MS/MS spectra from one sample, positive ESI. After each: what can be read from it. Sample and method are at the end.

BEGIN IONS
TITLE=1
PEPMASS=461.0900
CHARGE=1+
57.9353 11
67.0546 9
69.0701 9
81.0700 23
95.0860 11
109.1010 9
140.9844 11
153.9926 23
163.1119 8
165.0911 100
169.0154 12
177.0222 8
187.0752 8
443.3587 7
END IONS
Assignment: Small ions: 163.1119 C11H15O+, 109.1010 C8H13+, 95.0860 C7H11+, 81.0700 C6H9+, 69.0701 C5H9+, 67.0546 C5H7+. RT 467 s.

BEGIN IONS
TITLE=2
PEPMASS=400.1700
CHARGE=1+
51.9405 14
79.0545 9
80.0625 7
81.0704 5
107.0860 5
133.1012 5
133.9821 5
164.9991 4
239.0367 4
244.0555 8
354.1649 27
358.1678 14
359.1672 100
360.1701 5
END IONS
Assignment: Neutral losses: CH2O2 to 354.1649. Small ions: 81.0704 C6H9+, 79.0545 C6H7+. Formula candidates: C21H26N3O3S+ 0.27. RT 469 s.

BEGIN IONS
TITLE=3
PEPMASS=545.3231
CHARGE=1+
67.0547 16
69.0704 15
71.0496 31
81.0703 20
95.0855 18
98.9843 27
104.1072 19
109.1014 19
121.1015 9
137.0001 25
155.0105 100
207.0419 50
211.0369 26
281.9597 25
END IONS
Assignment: Small ions: 121.1015 C9H13+, 109.1014 C8H13+, 104.1072 C5H14NO+, 95.0855 C7H11+, 81.0703 C6H9+, 71.0496 C4H7O+, 69.0704 C5H9+, 67.0547 C5H7+. Possible markers: 104.1072 (choline). RT 469 s.

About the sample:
Organism: Mus musculus
MS platform: Q Exactive
Extract: methanol-water (1:1)
Material: caecum
Method: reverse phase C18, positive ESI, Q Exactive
Project: ABX 3D Mouse Plates 1-16
Tags: 3DMouse
MassIVE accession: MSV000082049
